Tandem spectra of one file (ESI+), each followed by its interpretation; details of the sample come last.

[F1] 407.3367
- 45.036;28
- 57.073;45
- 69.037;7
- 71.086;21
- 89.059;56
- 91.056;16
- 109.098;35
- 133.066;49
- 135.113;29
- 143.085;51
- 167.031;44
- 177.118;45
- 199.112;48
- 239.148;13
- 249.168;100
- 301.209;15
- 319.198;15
Ion formula probably C22H47O6+. This ion alone may not settle the call. Retention 8.1 min.

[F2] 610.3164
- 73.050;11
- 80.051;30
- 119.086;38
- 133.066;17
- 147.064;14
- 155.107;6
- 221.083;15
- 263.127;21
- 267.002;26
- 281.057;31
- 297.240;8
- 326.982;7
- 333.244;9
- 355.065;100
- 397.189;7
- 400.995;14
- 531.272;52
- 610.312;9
By mass alone: 119.086 C9H11+, 80.051 C5H6N+. Retention 8.0 min.

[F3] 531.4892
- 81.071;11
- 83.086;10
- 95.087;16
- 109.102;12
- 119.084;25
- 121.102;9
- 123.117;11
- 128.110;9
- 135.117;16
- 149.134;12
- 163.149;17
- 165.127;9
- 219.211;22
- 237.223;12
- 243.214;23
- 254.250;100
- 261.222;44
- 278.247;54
Formula candidates: C34H63N2O2+ 0.67. The first would be C34H62N2O2 as [M+H]+. Under C34H63N2O2+: assigned ions: 278.247 C18H32NO+, 261.222 C18H29O+, 254.250 C16H32NO+, 237.223 C16H29O+, 219.211 C16H27+, 165.127 C11H17O+, 163.149 C12H19+, 149.134 C11H17+, 135.117 C10H15+, 123.117 C9H15+, 121.102 C9H13+, 109.102 C8H13+, 95.087 C7H11+, 83.086 C6H11+, 81.071 C6H9+. Retention 8.1 min.

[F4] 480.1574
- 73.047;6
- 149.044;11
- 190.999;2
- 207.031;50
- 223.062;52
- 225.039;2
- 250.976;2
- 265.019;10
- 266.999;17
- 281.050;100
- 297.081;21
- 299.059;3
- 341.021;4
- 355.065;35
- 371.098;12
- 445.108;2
Likely siloxane background ion. Confidence 0.95. Retention 8.1 min.

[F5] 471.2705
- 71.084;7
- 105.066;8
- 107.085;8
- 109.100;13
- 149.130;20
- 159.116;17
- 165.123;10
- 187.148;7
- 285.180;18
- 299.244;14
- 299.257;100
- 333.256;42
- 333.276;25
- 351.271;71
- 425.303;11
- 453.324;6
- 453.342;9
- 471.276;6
Ion formula probably C21H44O9P+. This scan alone may not settle the call. Retention 8.0 min.

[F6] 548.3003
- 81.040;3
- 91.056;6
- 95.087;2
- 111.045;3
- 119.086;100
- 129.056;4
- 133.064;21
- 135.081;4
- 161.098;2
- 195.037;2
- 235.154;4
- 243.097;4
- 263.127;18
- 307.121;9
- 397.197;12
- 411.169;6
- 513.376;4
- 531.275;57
Ion C33H42NO6+, likely [M+NH4]+ of C33H38O6; structure open. Confidence 0.87. Retention 8.1 min.
Fragment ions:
  91.056 = C7H7+
  119.086 = C9H11+
  133.064 = C9H9O+
  235.154 = C11H23O5+
  263.127 = C15H19O4+
  531.275 = C33H39O6+ loss of NH3

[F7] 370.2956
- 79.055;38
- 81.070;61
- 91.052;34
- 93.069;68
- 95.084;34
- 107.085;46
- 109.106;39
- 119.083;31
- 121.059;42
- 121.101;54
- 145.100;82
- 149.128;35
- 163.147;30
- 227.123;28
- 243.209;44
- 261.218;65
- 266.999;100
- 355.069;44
Ion formula probably C21H40NO4+. This ion alone may not settle the call. Much of the strong signal is not assigned to this ion. Retention 8.1 min.

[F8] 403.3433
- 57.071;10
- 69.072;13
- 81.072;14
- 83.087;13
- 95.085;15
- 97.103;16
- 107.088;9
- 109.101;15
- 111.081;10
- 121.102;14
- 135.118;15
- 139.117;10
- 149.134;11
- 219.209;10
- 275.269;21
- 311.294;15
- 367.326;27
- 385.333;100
Ion formula probably C23H47O5+. Confidence 0.59. Retention 8.1 min.
Structure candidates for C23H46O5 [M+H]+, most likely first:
  [3-hydroxy-2,2-bis(hydroxymethyl)propyl] octadecanoate, CCCCCCCCCCCCCCCCCC(=O)OCC(CO)(CO)CO 0.08
  other 0.92
Fragment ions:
  57.071 = C4H9+
  83.087 = C6H11+
  95.085 = C7H11+
  109.101 = C8H13+
  111.081 = C7H11O+
  121.102 = C9H13+
  135.118 = C10H15+
  149.134 = C11H17+
  311.294 = C20H39O2+ loss of C3H8O3
  385.333 = C23H45O4+ loss of H2O

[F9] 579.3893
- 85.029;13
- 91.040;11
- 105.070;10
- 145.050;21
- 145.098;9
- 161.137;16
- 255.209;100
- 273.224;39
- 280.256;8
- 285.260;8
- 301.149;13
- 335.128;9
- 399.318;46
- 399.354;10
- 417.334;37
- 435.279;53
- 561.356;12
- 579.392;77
[M+H]+ of C33H54O8; probably Timosaponin a1, CC1CCC2(OC1)OC1CC3C4CCC5CC(OC6OC(CO)C(O)C(O)C6O)CCC5(C)C4CCC3(C)C1C2C or a near isomer. Confidence 0.81. Retention 8.1 min.
Structure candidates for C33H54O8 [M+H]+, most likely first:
  Timosaponin a1, CC1CCC2(OC1)OC1CC3C4CCC5CC(OC6OC(CO)C(O)C(O)C6O)CCC5(C)C4CCC3(C)C1C2C 0.22
  CC1CCC2(OC1)OC1CC3C4CCC5CC(OC(O)C(O)=C(O)C(O)CCO)CCC5(C)C4CCC3(C)C1C2C 0.04
  other 0.74
Fragment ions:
  85.029 = C4H5O2+
  91.040 = C3H7O3+
  105.070 = C8H9+
  145.050 = C6H9O4+
  255.209 = C19H27+
  273.224 = C19H29O+
  285.260 = C21H33+
  417.334 = C27H45O3+ loss of C6H10O5
  435.279 = C25H39O6+ loss of C8H16O2
  579.392 = precursor

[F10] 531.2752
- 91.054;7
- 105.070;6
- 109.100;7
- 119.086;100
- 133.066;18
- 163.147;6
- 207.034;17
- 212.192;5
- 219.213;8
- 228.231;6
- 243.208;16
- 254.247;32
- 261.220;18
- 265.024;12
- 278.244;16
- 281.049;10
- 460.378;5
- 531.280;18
Ion formula probably C33H39O6+. This ion alone may not settle the call. Confidence 0.88. Retention 8.1 min.
Fragment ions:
  91.054 = C7H7+
  105.070 = C8H9+
  119.086 = C9H11+
  133.066 = C9H9O+
  163.147 = C12H19+
  219.213 = C16H27+
  261.220 = C18H29O+
  531.280 = precursor

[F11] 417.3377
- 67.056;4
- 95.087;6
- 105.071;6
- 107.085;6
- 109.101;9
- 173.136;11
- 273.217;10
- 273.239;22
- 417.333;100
By mass alone: 105.071 C8H9+, 95.087 C7H11+. Retention 8.0 min.

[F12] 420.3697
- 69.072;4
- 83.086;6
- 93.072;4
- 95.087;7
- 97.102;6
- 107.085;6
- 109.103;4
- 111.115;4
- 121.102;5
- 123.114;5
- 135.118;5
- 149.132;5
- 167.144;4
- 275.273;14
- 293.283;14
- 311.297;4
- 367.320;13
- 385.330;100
A weak lead: MG 20:0;O, C23H46O5, [M+NH4]+. Confidence 0.78. Retention 8.1 min.
Fragment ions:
  83.086 = C6H11+
  95.087 = C7H11+
  97.102 = C7H13+
  107.085 = C8H11+
  121.102 = C9H13+
  135.118 = C10H15+
  149.132 = C11H17+
  275.273 = C20H35+ loss of C3H15NO5
  293.283 = C20H37O+ loss of C3H13NO4
  367.320 = C23H43O3+ loss of 2 H2O + NH3
  385.330 = C23H45O4+ loss of H2O + NH3

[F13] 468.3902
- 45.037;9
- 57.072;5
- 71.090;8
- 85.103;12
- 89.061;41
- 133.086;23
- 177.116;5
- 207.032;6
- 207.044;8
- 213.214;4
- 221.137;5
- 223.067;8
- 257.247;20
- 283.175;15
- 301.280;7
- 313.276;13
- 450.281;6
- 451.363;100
[M+NH4]+ of C24H50O7; a weak lead is Hexaethylene glycol monododecyl ether, CCCCCCCCCCCCOCCOCCOCCOCCOCCOCCO or something close to it. Likely class: Organooxygen compounds. Confidence 0.61. Retention 8.1 min.
Structure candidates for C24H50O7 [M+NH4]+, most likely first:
  Hexaethylene glycol monododecyl ether, CCCCCCCCCCCCOCCOCCOCCOCCOCCOCCO 0.61
  other 0.39
Fragment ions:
  85.103 = C6H13+
  257.247 = C16H33O2+
  283.175 = C12H27O7+ loss of C12H27N
  451.363 = C24H51O7+ loss of NH3

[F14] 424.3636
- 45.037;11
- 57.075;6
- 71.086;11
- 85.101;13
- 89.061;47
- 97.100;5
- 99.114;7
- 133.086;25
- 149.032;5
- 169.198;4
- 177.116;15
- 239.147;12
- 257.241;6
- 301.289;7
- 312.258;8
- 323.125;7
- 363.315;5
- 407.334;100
[M+NH4]+ of C22H46O6; probably Laureth-5, CCCCCCCCCCCCOCCOCCOCCOCCOCCO or a near isomer. Likely class: Organooxygen compounds. Confidence 0.73. Retention 8.1 min.
Structure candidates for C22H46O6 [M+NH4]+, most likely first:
  Laureth-5, CCCCCCCCCCCCOCCOCCOCCOCCOCCO 0.73
  other 0.27
Fragment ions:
  71.086 = C5H11+
  85.101 = C6H13+
  239.147 = C10H23O6+ loss of C12H27N
  363.315 = C20H43O5+ loss of C2H7NO
  407.334 = C22H47O6+ loss of NH3

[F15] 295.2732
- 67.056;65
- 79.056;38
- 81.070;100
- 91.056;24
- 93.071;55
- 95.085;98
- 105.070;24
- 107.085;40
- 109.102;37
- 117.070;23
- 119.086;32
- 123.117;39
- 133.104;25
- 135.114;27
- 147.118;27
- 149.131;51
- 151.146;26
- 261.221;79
Ion formula probably C18H35N2O+. This ion alone may not settle the call. Confidence 0.52. Retention 8.0 min.
Fragment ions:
  79.056 = C6H7+
  81.070 = C6H9+
  91.056 = C7H7+
  93.071 = C7H9+
  95.085 = C7H11+
  105.070 = C8H9+ loss of C10H26N2O
  107.085 = C8H11+ loss of C10H24N2O
  109.102 = C8H13+ loss of C10H22N2O
  117.070 = C9H9+ loss of C9H26N2O
  119.086 = C9H11+ loss of C9H24N2O
  123.117 = C9H15+ loss of C9H20N2O
  147.118 = C11H15+ loss of C7H20N2O

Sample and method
Source given for the study: unidentified soil organisms
Acquired on: TripleTOF 5600
Sample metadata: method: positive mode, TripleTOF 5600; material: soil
Dataset: Nitrogen deposition soil samples
MassIVE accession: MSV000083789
